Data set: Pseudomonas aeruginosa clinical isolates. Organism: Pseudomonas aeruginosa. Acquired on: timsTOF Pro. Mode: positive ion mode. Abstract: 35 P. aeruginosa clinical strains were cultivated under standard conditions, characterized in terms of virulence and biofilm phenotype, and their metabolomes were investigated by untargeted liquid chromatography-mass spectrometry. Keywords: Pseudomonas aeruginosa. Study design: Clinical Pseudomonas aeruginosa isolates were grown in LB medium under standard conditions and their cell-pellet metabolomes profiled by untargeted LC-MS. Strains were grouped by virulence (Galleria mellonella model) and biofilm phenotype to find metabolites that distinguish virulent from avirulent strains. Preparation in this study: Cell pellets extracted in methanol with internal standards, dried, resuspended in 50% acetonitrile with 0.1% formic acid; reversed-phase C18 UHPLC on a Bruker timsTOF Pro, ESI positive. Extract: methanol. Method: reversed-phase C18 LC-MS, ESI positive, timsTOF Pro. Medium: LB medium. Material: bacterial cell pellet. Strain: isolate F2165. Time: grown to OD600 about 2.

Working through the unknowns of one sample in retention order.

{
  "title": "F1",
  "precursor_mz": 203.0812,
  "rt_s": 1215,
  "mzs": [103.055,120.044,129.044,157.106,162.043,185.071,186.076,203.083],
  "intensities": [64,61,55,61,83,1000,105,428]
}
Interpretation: [M+H]+ of C11H10N2O2; best candidate, uncertain: Vasicinone, O=c1c2ccccc2nc2n1CCC2O.
Candidates for C11H10N2O2 [M+H]+, with the chance of each: Vasicinone, O=c1c2ccccc2nc2n1CCC2O (0.64) | other (0.36)
Annotated peaks: m/z 203.083 C11H11N2O2+ (precursor) | m/z 185.071 C11H9N2O+ (H2O lost) | m/z 129.044 C8H5N2+ (C3H6O2 lost) | m/z 120.044 C7H6NO+ (C4H5NO lost) | m/z 103.055 C8H7+

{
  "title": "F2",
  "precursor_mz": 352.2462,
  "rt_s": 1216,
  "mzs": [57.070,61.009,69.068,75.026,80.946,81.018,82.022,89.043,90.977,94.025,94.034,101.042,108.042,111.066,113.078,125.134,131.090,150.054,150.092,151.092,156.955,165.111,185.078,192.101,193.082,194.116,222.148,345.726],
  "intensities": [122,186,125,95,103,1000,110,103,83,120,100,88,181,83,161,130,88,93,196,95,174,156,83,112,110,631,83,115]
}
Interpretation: Best ion formula, uncertain: C18H35NNaO4+. A better scan would help confirm this.

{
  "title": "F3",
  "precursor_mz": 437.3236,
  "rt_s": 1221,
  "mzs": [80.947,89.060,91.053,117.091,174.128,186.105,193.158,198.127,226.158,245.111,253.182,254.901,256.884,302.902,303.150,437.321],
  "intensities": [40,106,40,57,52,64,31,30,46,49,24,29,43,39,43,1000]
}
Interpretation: Small ions: 174.128 C12H16N+, 117.091 C6H13O2+, 89.060 C4H9O2+. Commonly read as 89.060 (polyethylene glycol unit), though other structures fit. No formula scored well. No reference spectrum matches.

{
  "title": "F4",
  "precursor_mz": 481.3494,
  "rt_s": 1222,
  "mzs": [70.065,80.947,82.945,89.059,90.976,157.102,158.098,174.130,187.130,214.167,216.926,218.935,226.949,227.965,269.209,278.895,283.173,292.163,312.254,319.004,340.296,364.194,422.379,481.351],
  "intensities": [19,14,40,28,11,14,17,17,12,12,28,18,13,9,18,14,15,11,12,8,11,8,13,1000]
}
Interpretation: Small ions: 157.102 C12H13+, 89.059 C4H9O2+, 70.065 C4H8N+. Commonly read as 89.059 (polyethylene glycol unit), 70.065 (proline immonium), though other structures fit. No formula scored well. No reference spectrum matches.

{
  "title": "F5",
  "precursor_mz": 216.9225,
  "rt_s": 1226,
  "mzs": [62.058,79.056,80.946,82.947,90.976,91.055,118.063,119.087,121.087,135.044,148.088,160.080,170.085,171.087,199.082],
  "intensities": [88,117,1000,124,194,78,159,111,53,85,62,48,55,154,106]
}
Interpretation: No formula scored well. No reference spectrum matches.

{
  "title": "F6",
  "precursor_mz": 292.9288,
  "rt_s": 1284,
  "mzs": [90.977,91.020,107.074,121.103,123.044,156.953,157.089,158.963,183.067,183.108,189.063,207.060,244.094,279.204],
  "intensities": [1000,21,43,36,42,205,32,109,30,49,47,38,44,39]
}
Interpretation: Reads as inorganic or metal-containing ion.

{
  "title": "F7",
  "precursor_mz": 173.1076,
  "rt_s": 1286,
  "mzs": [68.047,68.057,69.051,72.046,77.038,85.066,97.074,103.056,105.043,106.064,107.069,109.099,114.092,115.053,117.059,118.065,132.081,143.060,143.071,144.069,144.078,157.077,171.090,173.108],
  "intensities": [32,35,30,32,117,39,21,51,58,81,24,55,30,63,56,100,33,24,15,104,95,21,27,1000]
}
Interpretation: Best ion formula, uncertain: C11H13N2+.

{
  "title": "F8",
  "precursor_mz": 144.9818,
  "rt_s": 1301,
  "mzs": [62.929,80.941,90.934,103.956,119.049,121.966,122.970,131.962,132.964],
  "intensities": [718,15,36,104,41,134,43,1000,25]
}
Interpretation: Reads as inorganic or metal-containing ion.

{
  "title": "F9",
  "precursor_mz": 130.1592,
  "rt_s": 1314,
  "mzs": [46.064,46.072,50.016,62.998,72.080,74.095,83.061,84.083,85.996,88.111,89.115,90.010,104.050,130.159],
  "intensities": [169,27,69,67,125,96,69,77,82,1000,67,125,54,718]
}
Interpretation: Composition C8H20N+; not identified further. Likely class: Organonitrogen compounds. A better scan would help confirm this.
Annotated peaks: m/z 130.159 C8H20N+ (precursor) | m/z 88.111 C5H14N+ (C3H6 lost) | m/z 72.080 C4H10N+ (C4H10 lost)

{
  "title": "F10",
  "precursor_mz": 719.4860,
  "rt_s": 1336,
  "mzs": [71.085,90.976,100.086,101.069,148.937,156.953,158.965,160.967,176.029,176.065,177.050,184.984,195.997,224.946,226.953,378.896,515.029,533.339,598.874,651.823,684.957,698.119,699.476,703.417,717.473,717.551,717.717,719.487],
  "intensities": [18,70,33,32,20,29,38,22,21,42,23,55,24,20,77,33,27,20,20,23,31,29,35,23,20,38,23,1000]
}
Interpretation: Best ion formula, uncertain: C38H72O10P+. A better scan would help confirm this.

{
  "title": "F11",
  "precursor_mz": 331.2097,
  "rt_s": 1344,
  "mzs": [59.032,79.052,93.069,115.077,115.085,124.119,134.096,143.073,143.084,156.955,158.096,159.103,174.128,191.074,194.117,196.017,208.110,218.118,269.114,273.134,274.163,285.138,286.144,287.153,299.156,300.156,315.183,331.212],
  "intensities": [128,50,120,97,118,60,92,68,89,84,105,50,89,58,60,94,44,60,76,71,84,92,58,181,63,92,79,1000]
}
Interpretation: Small ions: 174.128 C12H16N+, 134.096 C9H12N+. No formula scored well. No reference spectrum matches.

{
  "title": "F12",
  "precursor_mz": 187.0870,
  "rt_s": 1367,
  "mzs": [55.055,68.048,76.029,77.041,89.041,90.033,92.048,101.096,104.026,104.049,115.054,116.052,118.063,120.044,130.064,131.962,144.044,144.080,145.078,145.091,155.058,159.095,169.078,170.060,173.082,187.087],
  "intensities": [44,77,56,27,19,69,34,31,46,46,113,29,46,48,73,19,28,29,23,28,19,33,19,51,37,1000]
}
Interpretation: [M+H]+ of C11H10N2O; best candidate, uncertain: Deoxyvasicinone, O=c1c2ccccc2nc2n1CCC2.

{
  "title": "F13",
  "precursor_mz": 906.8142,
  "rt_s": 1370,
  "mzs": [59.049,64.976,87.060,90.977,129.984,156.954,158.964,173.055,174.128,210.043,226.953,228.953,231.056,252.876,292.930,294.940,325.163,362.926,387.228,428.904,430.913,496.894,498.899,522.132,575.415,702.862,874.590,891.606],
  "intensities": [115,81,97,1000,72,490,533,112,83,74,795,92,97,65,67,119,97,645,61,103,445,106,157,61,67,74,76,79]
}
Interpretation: Small ions: 174.128 C12H16N+, 173.055 C6H9N2O4+, 59.049 C3H7O+. No formula scored well. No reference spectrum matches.

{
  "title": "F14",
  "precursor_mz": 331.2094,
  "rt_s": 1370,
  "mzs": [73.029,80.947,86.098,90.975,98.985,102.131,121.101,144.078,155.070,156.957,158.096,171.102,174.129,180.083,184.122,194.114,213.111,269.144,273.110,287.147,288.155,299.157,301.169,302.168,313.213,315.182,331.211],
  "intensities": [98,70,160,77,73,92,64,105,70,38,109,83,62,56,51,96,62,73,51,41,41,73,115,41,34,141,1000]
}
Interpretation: Small ions: 174.129 C12H16N+, 121.101 C9H13+, 73.029 C3H5O2+. No formula scored well. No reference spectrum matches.

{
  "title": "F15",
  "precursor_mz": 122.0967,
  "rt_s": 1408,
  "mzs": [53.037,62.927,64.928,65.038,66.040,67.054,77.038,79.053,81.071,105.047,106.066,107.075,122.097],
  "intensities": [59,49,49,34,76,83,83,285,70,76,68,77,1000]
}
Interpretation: Ion C8H12N+, likely [M+H]+ of C8H11N; structure open. A better scan would help confirm this.
Candidates for C8H11N [M+H]+, with the chance of each: 2,4,6-Trimethylpyridine, Cc1cc(C)nc(C)c1 (0.27) | 2,3,6-trimethylpyridine, Cc1ccc(C)c(C)n1 (0.04) | other (0.69)
Annotated peaks: m/z 122.097 C8H12N+ (precursor) | m/z 106.066 C7H8N+ (CH4 lost) | m/z 79.053 C6H7+ (C2H5N lost) | m/z 77.038 C6H5+ (C2H7N lost) | m/z 67.054 C5H7+ (C3H5N lost) | m/z 65.038 C5H5+ (C3H7N lost)

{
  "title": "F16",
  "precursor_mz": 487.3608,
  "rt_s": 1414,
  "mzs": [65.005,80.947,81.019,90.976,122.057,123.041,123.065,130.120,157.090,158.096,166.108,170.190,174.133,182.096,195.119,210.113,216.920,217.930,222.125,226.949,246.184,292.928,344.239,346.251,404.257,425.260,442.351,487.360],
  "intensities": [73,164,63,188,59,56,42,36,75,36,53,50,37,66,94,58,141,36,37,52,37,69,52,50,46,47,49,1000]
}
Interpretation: Small ions: 170.190 C11H24N+, 123.065 C4H11O4+. No formula scored well. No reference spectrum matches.

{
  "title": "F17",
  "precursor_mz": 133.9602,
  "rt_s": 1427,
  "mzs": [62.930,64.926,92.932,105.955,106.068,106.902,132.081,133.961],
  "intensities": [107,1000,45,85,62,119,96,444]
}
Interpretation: Reads as inorganic or metal-containing ion.

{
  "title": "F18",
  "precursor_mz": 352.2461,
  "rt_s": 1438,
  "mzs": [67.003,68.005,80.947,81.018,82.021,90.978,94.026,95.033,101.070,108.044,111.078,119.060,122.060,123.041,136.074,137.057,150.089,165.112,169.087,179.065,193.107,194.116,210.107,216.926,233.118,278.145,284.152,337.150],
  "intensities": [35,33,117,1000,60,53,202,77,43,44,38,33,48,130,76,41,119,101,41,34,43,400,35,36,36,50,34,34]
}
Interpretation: Ion C18H35NNaO4+, likely [M+Na]+ of C18H35NO4; structure open.
Candidates for C18H35NO4 [M+Na]+, with the chance of each: CCCCCCCCC1OOC(CCCCCCCC(N)=O)O1 (in silico) (0.19) | other (0.81)
Annotated peaks: m/z 194.116 C9H17NNaO2+ | m/z 169.087 C9H13O3+ | m/z 165.112 C7H17O4+ | m/z 150.089 C7H13NNaO+ | m/z 137.057 C6H10NaO2+ | m/z 136.074 C6H11NNaO+ | m/z 123.041 C5H8NaO2+ | m/z 122.060 C7H8NO+ | m/z 108.044 C6H6NO+ | m/z 95.033 C2H7O4+ | m/z 94.026 C3H5NNaO+ | m/z 81.018 CH5O4+

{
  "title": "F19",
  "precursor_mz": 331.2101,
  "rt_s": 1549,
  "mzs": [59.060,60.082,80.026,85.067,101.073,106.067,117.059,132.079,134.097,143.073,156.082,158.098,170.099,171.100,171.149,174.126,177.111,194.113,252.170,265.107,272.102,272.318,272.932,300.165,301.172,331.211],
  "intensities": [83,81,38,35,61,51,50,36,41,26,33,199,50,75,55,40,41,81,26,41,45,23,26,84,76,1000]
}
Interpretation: Small ions: 171.149 C9H19N2O+, 134.097 C9H12N+, 60.082 C3H10N+. No formula scored well. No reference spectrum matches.
